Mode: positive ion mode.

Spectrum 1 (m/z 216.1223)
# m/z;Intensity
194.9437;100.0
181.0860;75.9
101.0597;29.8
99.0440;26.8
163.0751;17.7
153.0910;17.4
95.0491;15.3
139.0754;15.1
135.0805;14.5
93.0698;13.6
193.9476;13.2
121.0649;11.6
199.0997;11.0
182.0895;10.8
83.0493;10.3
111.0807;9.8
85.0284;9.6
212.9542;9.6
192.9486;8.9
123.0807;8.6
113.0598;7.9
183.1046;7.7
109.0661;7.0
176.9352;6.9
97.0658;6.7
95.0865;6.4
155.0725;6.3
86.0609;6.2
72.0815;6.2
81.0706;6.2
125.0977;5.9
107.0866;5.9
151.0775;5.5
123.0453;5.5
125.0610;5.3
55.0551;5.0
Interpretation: C10H18NO4+; most likely C10H14O4 as [M+NH4]+. No structure assigned. Eluted at 1.0 min.
Ranked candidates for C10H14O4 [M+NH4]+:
1-(2-methyl-5-oxooxolan-2-yl)pentane-1,4-dione, CC(=O)CCC(=O)C1(C)CCC(=O)O1, p=0.11
CC1C2OC3(C)CC(=O)C1CC3(O)O2, p=0.05
none of these, p=0.84
Peaks:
55.0551: C4H7+
81.0706: C6H9+
83.0493: C5H7O+
85.0284: C4H5O2+
93.0698: C7H9+
95.0491: C6H7O+
95.0865: C7H11+
97.0658: C6H9O+
99.0440: C5H7O2+
101.0597: C5H9O2+
107.0866: C8H11+
111.0807: C7H11O+
113.0598: C6H9O2+
121.0649: C8H9O+ (C2H9NO3 lost)
123.0453: C7H7O2+ (C3H11NO2 lost)
135.0805: C9H11O+ (CH7NO3 lost)
139.0754: C8H11O2+ (C2H7NO2 lost)
153.0910: C9H13O2+ (CH5NO2 lost)
163.0751: C10H11O2+ (2 H2O + NH3 lost)
181.0860: C10H13O3+ (H2O + NH3 lost)

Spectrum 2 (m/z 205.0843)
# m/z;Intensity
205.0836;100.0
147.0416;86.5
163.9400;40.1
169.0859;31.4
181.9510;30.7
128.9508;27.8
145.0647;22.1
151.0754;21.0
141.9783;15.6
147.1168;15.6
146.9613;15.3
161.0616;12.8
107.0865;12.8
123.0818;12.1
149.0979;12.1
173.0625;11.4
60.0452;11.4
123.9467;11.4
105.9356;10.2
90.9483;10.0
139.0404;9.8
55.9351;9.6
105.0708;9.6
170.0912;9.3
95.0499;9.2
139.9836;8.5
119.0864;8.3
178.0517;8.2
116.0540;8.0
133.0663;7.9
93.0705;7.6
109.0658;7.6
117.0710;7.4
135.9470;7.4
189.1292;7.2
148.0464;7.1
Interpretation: Best ion formula, uncertain: C10H14NaO3+. Eluted at 1.1 min.

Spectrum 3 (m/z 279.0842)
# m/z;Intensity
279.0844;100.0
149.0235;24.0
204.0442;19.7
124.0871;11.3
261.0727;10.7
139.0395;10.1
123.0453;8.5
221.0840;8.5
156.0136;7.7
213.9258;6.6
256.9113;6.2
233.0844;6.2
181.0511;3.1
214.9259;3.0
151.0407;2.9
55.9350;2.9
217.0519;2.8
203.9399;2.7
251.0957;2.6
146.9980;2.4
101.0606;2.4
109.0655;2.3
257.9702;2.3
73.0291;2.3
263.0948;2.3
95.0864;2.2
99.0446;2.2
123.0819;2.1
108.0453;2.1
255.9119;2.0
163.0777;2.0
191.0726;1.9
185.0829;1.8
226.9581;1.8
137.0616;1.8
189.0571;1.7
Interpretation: Neutral losses: H2O to 261.0727. Fragments with one fitting formula: 123.0453 C7H7O2+, 109.0655 C7H9O+, 108.0453 C6H6NO+, 101.0606 C5H9O2+, 95.0864 C7H11+, 73.0291 C3H5O2+. Eluted at 1.1 min.

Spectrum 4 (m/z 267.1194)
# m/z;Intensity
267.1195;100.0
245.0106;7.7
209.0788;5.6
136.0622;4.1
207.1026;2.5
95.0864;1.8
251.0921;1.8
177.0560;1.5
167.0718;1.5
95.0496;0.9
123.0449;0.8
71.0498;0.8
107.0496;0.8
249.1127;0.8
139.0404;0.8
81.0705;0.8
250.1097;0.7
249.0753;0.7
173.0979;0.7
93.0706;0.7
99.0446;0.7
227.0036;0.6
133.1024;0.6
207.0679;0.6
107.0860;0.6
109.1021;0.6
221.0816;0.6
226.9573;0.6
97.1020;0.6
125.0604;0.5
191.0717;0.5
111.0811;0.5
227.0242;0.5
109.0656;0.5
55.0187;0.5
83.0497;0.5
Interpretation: Best ion formula, uncertain: C12H20NaO5+. A better scan would help confirm this. Eluted at 1.1 min.

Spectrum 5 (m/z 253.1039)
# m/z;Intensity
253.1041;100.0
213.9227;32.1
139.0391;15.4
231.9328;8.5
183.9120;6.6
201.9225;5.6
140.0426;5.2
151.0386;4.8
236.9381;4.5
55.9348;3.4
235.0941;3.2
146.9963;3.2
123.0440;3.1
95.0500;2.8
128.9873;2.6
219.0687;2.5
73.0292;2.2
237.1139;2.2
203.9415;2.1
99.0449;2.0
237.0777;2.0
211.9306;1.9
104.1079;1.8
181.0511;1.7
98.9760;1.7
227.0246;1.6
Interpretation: Neutral losses: H2O to 235.0941. Fragments with one fitting formula: 99.0449 C5H7O2+, 95.0500 C6H7O+, 73.0292 C3H5O2+. Eluted at 1.1 min.

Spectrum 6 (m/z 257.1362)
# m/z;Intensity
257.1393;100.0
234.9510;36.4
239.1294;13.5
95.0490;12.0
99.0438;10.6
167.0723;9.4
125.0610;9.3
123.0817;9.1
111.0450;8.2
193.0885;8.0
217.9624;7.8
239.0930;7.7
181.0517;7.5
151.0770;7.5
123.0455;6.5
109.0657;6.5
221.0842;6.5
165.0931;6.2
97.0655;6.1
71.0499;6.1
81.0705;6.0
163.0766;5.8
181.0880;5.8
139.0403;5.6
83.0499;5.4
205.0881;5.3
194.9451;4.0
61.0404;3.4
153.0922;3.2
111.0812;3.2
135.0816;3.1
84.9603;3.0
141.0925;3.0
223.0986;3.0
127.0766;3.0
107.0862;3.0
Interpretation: Fragments with one fitting formula: 107.0862 C8H11+, 81.0705 C6H9+, 71.0499 C4H7O+. Eluted at 1.1 min.

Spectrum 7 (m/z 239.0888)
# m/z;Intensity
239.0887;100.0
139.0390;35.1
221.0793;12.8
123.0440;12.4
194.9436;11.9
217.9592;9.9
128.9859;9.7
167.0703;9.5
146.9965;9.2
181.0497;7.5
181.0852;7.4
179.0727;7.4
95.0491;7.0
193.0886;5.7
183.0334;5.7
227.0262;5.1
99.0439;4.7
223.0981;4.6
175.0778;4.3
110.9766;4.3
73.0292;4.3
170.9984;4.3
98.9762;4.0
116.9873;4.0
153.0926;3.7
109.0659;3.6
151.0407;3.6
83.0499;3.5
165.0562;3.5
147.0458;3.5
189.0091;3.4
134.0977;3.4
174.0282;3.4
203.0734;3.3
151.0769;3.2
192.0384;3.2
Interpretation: Best ion formula, uncertain: C10H16NaO5+. Eluted at 1.1 min.

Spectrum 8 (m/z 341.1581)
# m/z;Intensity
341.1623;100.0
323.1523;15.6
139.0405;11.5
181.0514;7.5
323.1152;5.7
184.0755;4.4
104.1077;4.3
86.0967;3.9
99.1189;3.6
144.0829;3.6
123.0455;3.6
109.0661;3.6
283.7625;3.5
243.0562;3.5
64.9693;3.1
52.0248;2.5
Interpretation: Fragments with one fitting formula: 104.1077 C5H14NO+, 86.0967 C5H12N+. Eluted at 1.2 min.

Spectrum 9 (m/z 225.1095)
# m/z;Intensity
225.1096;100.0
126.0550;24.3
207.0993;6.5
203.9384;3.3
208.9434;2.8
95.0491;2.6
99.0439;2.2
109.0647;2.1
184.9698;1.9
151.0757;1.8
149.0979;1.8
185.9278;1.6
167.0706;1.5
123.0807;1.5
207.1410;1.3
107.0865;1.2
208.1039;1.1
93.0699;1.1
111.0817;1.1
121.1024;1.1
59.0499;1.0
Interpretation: Best ion formula, uncertain: C10H18NaO4+. A better scan would help confirm this. Eluted at 1.2 min.

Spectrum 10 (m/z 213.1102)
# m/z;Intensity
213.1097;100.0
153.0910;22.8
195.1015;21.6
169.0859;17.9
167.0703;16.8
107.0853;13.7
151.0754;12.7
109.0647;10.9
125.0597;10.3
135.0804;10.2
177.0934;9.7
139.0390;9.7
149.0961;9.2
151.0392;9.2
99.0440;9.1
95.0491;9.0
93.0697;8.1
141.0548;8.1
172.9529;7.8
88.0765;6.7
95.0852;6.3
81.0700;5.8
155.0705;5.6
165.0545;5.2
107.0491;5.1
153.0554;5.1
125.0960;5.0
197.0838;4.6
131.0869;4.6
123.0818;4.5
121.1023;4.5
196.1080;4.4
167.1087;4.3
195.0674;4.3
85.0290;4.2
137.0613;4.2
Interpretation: Fragments with one fitting formula: 107.0853 C8H11+, 95.0852 C7H11+, 93.0697 C7H9+, 88.0765 C4H10NO+. Eluted at 1.2 min.

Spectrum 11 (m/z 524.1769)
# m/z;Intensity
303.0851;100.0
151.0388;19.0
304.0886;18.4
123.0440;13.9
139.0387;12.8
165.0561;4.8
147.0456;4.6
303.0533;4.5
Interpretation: C24H30NO12+; most likely C24H26O12 as [M+NH4]+. No structure assigned. Eluted at 1.2 min.
Peaks:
123.0440: C7H7O2+
139.0387: C7H7O3+
151.0388: C8H7O3+
303.0533: C8H15O12+
303.0851: C16H15O6+

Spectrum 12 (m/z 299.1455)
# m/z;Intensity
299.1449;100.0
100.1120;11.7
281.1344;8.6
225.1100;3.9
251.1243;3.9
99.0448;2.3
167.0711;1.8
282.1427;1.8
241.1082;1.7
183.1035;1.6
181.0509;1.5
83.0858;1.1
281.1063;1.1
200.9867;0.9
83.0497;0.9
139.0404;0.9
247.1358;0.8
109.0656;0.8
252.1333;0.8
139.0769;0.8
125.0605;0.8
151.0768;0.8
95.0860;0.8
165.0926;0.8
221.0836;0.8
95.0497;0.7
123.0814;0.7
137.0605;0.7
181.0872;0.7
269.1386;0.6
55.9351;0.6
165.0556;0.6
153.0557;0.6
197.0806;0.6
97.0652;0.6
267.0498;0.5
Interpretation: Best ion formula, uncertain: C13H24NaO6+. A better scan would help confirm this. Eluted at 1.3 min.
Peaks:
83.0497: C5H7O+
83.0858: C6H11+
95.0497: C6H7O+
95.0860: C7H11+
97.0652: C6H9O+
99.0448: C5H7O2+
109.0656: C7H9O+
125.0605: C7H9O2+
137.0605: C8H9O2+
153.0557: C8H9O3+
181.0872: C10H13O3+
197.0806: C10H13O4+
225.1100: C10H18NaO4+ (C3H6O2 lost)
251.1243: C12H20NaO4+ (CH4O2 lost)
281.1344: C13H22NaO5+ (H2O lost)
299.1449: precursor

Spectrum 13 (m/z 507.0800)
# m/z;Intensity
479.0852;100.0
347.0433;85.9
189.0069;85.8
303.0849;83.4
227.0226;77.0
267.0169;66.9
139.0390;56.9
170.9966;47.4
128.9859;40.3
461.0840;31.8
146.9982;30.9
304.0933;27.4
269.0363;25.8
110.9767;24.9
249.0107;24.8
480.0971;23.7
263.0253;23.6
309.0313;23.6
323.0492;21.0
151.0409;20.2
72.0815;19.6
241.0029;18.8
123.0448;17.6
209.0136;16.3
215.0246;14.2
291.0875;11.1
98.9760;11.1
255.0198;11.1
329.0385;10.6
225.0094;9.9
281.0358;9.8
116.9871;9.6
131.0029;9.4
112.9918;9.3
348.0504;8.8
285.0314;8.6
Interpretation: Likely metal adduct ion. A better scan would help confirm this. Eluted at 1.3 min.

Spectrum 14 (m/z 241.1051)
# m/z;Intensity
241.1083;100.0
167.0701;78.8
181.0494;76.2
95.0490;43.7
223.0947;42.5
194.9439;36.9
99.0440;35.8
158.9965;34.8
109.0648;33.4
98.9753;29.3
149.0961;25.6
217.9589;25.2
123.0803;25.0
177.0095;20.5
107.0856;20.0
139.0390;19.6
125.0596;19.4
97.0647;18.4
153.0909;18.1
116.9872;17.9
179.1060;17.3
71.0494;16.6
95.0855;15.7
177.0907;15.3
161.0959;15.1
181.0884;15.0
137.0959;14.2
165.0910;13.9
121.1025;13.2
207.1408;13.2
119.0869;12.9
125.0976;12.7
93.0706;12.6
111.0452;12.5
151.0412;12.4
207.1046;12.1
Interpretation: Best ion formula, uncertain: C12H17O5+. A better scan would help confirm this. Eluted at 1.3 min.
Peaks:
71.0494: C4H7O+
93.0706: C7H9+
95.0490: C6H7O+
95.0855: C7H11+
97.0647: C6H9O+
99.0440: C5H7O2+
107.0856: C8H11+
109.0648: C7H9O+
111.0452: C6H7O2+
125.0596: C7H9O2+
137.0959: C9H13O+
139.0390: C7H7O3+
149.0961: C10H13O+ (C2H4O4 lost)
153.0909: C9H13O2+ (C3H4O3 lost)
161.0959: C11H13O+ (CH4O4 lost)
165.0910: C10H13O2+ (C2H4O3 lost)
167.0701: C9H11O3+ (C3H6O2 lost)
177.0907: C11H13O2+ (CH2O2 + H2O lost)
179.1060: C11H15O2+ (CH2O3 lost)
181.0494: C9H9O4+ (C3H8O lost)
223.0947: C12H15O4+ (H2O lost)
241.1083: precursor

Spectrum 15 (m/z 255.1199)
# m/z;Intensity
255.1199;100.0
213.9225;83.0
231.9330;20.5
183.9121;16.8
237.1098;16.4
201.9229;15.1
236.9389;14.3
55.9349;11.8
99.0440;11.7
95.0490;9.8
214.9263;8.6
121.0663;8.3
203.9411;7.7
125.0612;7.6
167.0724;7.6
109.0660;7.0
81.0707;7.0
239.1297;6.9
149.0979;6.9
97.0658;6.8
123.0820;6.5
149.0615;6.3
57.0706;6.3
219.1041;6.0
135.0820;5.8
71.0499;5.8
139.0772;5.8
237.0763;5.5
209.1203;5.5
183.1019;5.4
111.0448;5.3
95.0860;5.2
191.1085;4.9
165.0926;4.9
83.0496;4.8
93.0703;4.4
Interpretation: Best ion formula, uncertain: C11H20NaO5+. A better scan would help confirm this. Some main peaks are unassigned, so the spectrum may be mixed. Eluted at 1.3 min.

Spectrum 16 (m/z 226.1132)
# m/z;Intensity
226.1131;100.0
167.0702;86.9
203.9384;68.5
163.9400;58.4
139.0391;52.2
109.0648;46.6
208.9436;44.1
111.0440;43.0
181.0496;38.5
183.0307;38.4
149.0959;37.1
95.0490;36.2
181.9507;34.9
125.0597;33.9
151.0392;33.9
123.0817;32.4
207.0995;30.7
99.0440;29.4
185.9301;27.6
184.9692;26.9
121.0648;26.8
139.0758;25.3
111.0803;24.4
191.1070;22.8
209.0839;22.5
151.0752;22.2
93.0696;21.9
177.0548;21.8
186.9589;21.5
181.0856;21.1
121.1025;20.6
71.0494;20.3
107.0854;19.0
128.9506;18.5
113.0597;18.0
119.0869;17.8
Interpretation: No confident match or formula. Eluted at 1.3 min.

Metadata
Organism: Homo sapiens
Mass spectrometer: Q Exactive
Preparation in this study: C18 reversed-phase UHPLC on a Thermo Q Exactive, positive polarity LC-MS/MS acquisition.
Method: C18 RP-UHPLC, positive mode, Q Exactive
Material: feces
Title: ONR HumanStudy
Tags: Sleep
MassIVE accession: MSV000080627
